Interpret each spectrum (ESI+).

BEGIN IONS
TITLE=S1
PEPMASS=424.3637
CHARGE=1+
57.0704 26 C4H9+
69.0704 3
71.0859 24 C5H11+
73.0652 6 C4H9O+
85.1014 17 C6H13+
89.0599 100
97.1013 4 C7H13+
99.1169 2
107.0704 3
117.0912 2
133.0862 46
151.0968 2
177.1122 7
239.1492 11 C10H23O6+ loss of C12H27N
257.2477 3
407.3369 14 C22H47O6+ loss of NH3
END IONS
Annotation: [M+NH4]+ of C22H46O6; a weak lead is Laureth-5, CCCCCCCCCCCCOCCOCCOCCOCCOCCO or something close to it. Class: Organooxygen compounds. Elutes at 354 s.
Chance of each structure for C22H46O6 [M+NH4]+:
- 69% Laureth-5, CCCCCCCCCCCCOCCOCCOCCOCCOCCO
- 7% CCCCCC(C)CCCCCOCCOCCOCCOCCOCCO
- 6% CCCCCCCCC(C)CCOCCOCCOCCOCCOCCO
- 3% CCCCCCC(C)CCCCOCCOCCOCCOCCOCCO
- 15% none of these

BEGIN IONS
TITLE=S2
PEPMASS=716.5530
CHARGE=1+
57.0704 27 C4H9+
71.0860 28 C5H11+
73.0652 8 C4H9O+
78.0785 6
78.0823 10
83.0863 5 C6H11+
85.1013 20 C6H13+
87.0444 8 C4H7O2+
89.0598 100 C4H9O2+
101.0371 5
117.0909 6 C6H13O2+
133.0859 52 C6H13O3+
177.1129 12 C8H17O4+
312.3083 11
312.3436 12
350.0411 5
354.1790 6
365.8654 7
368.3073 6
495.5322 5
END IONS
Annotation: [M+NH4]+ of C36H74O12; a weak lead is CCCCCCCCCCCCCCOCCOCCOCCOCCOCCOCCOCCOCCOCCOCCOCCO or something close to it. Elutes at 382 s.
Chance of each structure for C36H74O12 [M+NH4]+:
- 55% CCCCCCCCCCCCCCOCCOCCOCCOCCOCCOCCOCCOCCOCCOCCOCCO
- 45% none of these

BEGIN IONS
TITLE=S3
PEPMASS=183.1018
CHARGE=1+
58.0551 3
67.0546 5 C5H7+ loss of C5H8O3
68.9293 4
69.0339 5 C4H5O+ loss of C6H10O2
71.0135 4
71.0495 8 C4H7O+ loss of C6H8O2
72.9375 11
79.0545 5 C6H7+ loss of C4H8O3
81.0702 7 C6H9+ loss of C4H6O3
91.8909 5
93.0700 15 C7H9+ loss of C3H6O3
95.0495 28 C6H7O+ loss of C4H8O2
95.0856 48 C7H11+ loss of C3H4O3
97.0650 14 C6H9O+ loss of C4H6O2
99.0440 8 C5H7O2+ loss of C5H8O
109.0648 6 C7H9O+ loss of C3H6O2
109.1014 18 C8H13+ loss of C2H2O3
113.0599 12 C6H9O2+ loss of C4H6O
113.9639 100
119.0856 13 C9H11+ loss of CH2O2 + H2O
121.1015 7 C9H13+ loss of CH2O3
123.0445 31 C7H7O2+ loss of C3H8O
123.0806 52
125.0600 22 C7H9O2+ loss of C3H6O
131.9744 37
132.9596 5
137.0601 8 C8H9O2+ loss of C2H6O
137.0959 22 C9H13O+ loss of CH2O2
140.0470 13 C7H8O3+•
141.9586 17
147.0804 11 C10H11O+ loss of 2 H2O
155.0711 10 C8H11O3+ loss of C2H4
159.9694 15
165.0913 20 C10H13O2+ loss of H2O
183.1031 9 C10H15O3+ precursor
END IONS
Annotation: C10H15O3+; most likely C10H14O3 as [M+H]+. No structure assigned. Elutes at 381 s.

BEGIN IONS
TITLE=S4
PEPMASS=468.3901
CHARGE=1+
57.0705 27 C4H9+
71.0859 22 C5H11+
73.0651 6 C4H9O+
85.1014 21 C6H13+
87.0442 2
89.0599 100
97.1016 3
99.1172 3
107.0700 2
117.0912 3
133.0861 41
177.1124 10
257.2477 4 C16H33O2+
283.1753 7 C12H27O7+ loss of C12H27N
451.3596 7
END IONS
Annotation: [M+NH4]+ of C24H50O7; a weak lead is Hexaethylene glycol monododecyl ether, CCCCCCCCCCCCOCCOCCOCCOCCOCCOCCO or something close to it. Class: Organooxygen compounds. Elutes at 352 s.
Chance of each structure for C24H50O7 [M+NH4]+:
- 57% Hexaethylene glycol monododecyl ether, CCCCCCCCCCCCOCCOCCOCCOCCOCCOCCO
- 43% none of these

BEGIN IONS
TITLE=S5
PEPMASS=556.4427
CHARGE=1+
57.0704 26 C4H9+
71.0859 27 C5H11+
73.0651 6 C4H9O+
85.1014 18 C6H13+
87.0441 5 C4H7O2+
89.0599 100 C4H9O2+
97.1013 3
99.1170 2
111.1169 2
117.0912 5 C6H13O2+
133.0861 39 C6H13O3+
177.1123 11 C8H17O4+
257.2475 3
301.2731 3
END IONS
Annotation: [M+NH4]+ of C28H58O9; probably Octaethylene glycol monododecyl ether, CCCCCCCCCCCCOCCOCCOCCOCCOCCOCCOCCOCCO or a near isomer. Elutes at 350 s.
Chance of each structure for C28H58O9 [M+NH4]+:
- 74% Octaethylene glycol monododecyl ether, CCCCCCCCCCCCOCCOCCOCCOCCOCCOCCOCCOCCO
- 26% none of these

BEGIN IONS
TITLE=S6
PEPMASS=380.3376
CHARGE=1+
57.0704 25 C4H9+
71.0859 22 C5H11+
73.0653 3
85.1014 14 C6H13+
89.0599 100
97.1014 3
107.0704 6 C4H11O3+
133.0861 38
151.0969 4 C6H15O4+
177.1126 9
195.1230 29 C8H19O5+ loss of C12H27N
257.2474 4
363.3110 29 C20H43O5+ loss of NH3
END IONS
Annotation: [M+NH4]+ of C20H42O5; probably 3,6,9,12-Tetraoxatetracosan-1-ol, CCCCCCCCCCCCOCCOCCOCCOCCO or a near isomer. Elutes at 356 s.
Chance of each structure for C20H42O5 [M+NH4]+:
- 80% 3,6,9,12-Tetraoxatetracosan-1-ol, CCCCCCCCCCCCOCCOCCOCCOCCO
- 5% 2-[2-[2-[2-(5-methylundecoxy)ethoxy]ethoxy]ethoxy]ethanol, CCCCCCC(C)CCCCOCCOCCOCCOCCO
- 15% none of these

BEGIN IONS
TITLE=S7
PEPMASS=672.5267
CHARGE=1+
57.0704 29 C4H9+
69.0703 5 C5H9+
71.0859 31 C5H11+
73.0654 6 C4H9O+
78.0798 10
83.0860 5 C6H11+
85.1013 17 C6H13+
87.0444 8 C4H7O2+
89.0599 100 C4H9O2+
111.1176 4
117.0917 10 C6H13O2+
133.0862 49 C6H13O3+
177.1133 10 C8H17O4+
239.1024 4
278.7483 5
312.3027 5
312.3349 12
457.7892 4
END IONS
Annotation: [M+NH4]+ of C34H70O11; a weak lead is CCCCCCCCCCCCCCOCCOCCOCCOCCOCCOCCOCCOCCOCCOCCO or something close to it. Class: Organooxygen compounds. Elutes at 384 s.
Chance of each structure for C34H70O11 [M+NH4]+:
- 59% CCCCCCCCCCCCCCOCCOCCOCCOCCOCCOCCOCCOCCOCCOCCO
- 41% none of these

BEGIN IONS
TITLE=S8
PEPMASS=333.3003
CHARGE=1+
57.0705 100 C4H9+
69.0704 7 C5H9+
71.0860 75 C5H11+
85.1014 64 C6H13+
89.0599 95
91.8928 8
109.0645 6 C7H9O+
123.1085 7
133.0865 10
151.0965 40 C6H15O4+ loss of C13H26
313.7362 8
END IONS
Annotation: [M+H]+ of C19H40O4; a weak lead is 2-[2-(2-tridecoxyethoxy)ethoxy]ethanol, CCCCCCCCCCCCCOCCOCCOCCO or something close to it. Class: Organooxygen compounds. Elutes at 352 s.
Chance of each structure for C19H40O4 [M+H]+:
- 64% 2-[2-(2-tridecoxyethoxy)ethoxy]ethanol, CCCCCCCCCCCCCOCCOCCOCCO
- 4% 2-[2-[2-(11-methyldodecoxy)ethoxy]ethoxy]ethanol, CC(C)CCCCCCCCCCOCCOCCOCCO
- 32% none of these

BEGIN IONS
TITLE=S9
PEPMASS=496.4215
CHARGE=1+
57.0705 26 C4H9+
71.0858 24 C5H11+
73.0652 4 C4H9O+
83.0857 4
85.0258 4
85.1015 17 C6H13+
89.0598 100
90.9508 4
91.8906 5
117.0909 3
117.8914 4
133.0858 42
177.1126 8
224.1432 4
283.1746 7 C12H27O7+
363.6519 4
373.4101 4
END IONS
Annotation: [M+NH4]+ of C26H54O7; a weak lead is 3,6,9,12,15,18-Hexaoxadotriacontan-1-ol, CCCCCCCCCCCCCCOCCOCCOCCOCCOCCOCCO or something close to it. Class: Organooxygen compounds. Elutes at 390 s.
Chance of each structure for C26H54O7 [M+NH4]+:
- 58% 3,6,9,12,15,18-Hexaoxadotriacontan-1-ol, CCCCCCCCCCCCCCOCCOCCOCCOCCOCCOCCO
- 42% none of these

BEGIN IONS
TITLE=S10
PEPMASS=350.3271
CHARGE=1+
57.0705 85 C4H9+
71.0859 85 C5H11+
78.0830 13
78.0871 9
85.1013 57 C6H13+
89.0599 75
99.1169 6 C7H15+
111.9615 6
133.0865 16
151.0969 100 C6H15O4+ loss of C13H29N
251.7898 7
312.3459 20
333.3021 24
END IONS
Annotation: [M+NH4]+ of C19H40O4; a weak lead is 2-[2-(2-tridecoxyethoxy)ethoxy]ethanol, CCCCCCCCCCCCCOCCOCCOCCO or something close to it. Class: Organooxygen compounds. Elutes at 352 s.
Chance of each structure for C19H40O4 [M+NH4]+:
- 57% 2-[2-(2-tridecoxyethoxy)ethoxy]ethanol, CCCCCCCCCCCCCOCCOCCOCCO
- 7% 2-[2-[2-(11-methyldodecoxy)ethoxy]ethoxy]ethanol, CC(C)CCCCCCCCCCOCCOCCOCCO
- 36% none of these

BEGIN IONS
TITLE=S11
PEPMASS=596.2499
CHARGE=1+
91.8900 2
105.0336 40 C7H5O+
149.0600 100 C9H9O2+
163.0756 93 C10H11O2+
193.0859 16 C11H13O3+
END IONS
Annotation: C32H38NO10+; most likely C32H34O10 as [M+NH4]+. No structure assigned. Elutes at 348 s.

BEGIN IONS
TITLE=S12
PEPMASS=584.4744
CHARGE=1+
57.0704 24 C4H9+
59.0496 4 C3H7O+
69.0704 4
71.0859 22 C5H11+
77.0371 3
78.0792 9
83.0858 4 C6H11+
85.1013 19 C6H13+
87.0445 4 C4H7O2+
89.0599 100 C4H9O2+
97.1012 8 C7H13+
119.0391 3
133.0862 42 C6H13O3+
146.1770 4
177.1128 6 C8H17O4+
312.2986 7
312.3330 12
END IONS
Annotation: [M+NH4]+ of C30H62O9; a weak lead is CCCCCCCCCCCCCCOCCOCCOCCOCCOCCOCCOCCOCCO or something close to it. Class: Organooxygen compounds. Elutes at 387 s.
Chance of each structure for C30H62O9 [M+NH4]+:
- 59% CCCCCCCCCCCCCCOCCOCCOCCOCCOCCOCCOCCOCCO
- 41% none of these

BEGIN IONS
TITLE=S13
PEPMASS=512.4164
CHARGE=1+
57.0704 30 C4H9+
69.0702 3
71.0859 24 C5H11+
73.0651 7 C4H9O+
83.0858 2
85.1014 18 C6H13+
87.0444 3
89.0599 100 C4H9O2+
97.1013 4
99.1171 3
111.1170 3
117.0911 5 C6H13O2+
133.0861 46 C6H13O3+
177.1124 11 C8H17O4+
257.2466 5
301.2737 3
327.2020 5 C14H31O8+ loss of C12H27N
495.3892 3
END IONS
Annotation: [M+NH4]+ of C26H54O8; a weak lead is Dodecylheptaglycol, CCCCCCCCCCCCOCCOCCOCCOCCOCCOCCOCCO or something close to it. Class: Organooxygen compounds. Elutes at 352 s.
Chance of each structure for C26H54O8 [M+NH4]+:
- 54% Dodecylheptaglycol, CCCCCCCCCCCCOCCOCCOCCOCCOCCOCCOCCO
- 46% none of these

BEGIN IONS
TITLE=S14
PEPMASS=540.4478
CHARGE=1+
57.0706 25 C4H9+
71.0861 24 C5H11+
73.0652 5 C4H9O+
78.0814 15
79.8758 6
85.1016 15 C6H13+
89.0599 100
133.0860 43
177.1136 13
254.9331 6
312.3042 11
312.3415 18
END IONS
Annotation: [M+NH4]+ of C28H58O8; a weak lead is CCCCCCCCCCCCCCOCCOCCOCCOCCOCCOCCOCCO or something close to it. Class: Organooxygen compounds. Elutes at 388 s.
Chance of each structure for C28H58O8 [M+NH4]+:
- 40% CCCCCCCCCCCCCCOCCOCCOCCOCCOCCOCCOCCO
- 60% none of these

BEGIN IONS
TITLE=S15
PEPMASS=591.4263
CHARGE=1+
78.0809 12
81.0702 15 C6H9+
104.1386 6
312.3195 18
325.7426 5
411.3622 100 C29H47O+ loss of C6H12O6
473.5787 5
END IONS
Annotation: Ion formula probably C35H59O7+. Elutes at 383 s.
Chance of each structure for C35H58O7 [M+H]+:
- 11% CCC(CCC(C)C1CCC2C3C(=O)C=C4CC(OC5OC(CO)C(O)C(O)C5O)CCC4(C)C3CCC12C)C(C)C
- 89% none of these

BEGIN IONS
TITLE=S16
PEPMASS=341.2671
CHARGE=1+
57.0704 12 C4H9+
68.8966 4
78.0854 9
81.0700 5 C6H9+
95.0854 14 C7H11+
103.1203 4
109.1013 10 C8H13+
121.1014 4 C9H13+
187.8968 6
312.3214 8
312.3575 11
341.2668 100 C18H38NaO4+ precursor
END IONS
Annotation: [M+Na]+ of C18H38O4; probably Triethylene Glycol Monododecyl Ether, CCCCCCCCCCCCOCCOCCOCCO or a near isomer. Class: Organooxygen compounds. This ion alone may not settle the call. Elutes at 358 s.

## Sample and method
Species: Homo sapiens
MS platform: Q Exactive
Material: skin swab
Data set: Pharm vs Control Skin study
MassIVE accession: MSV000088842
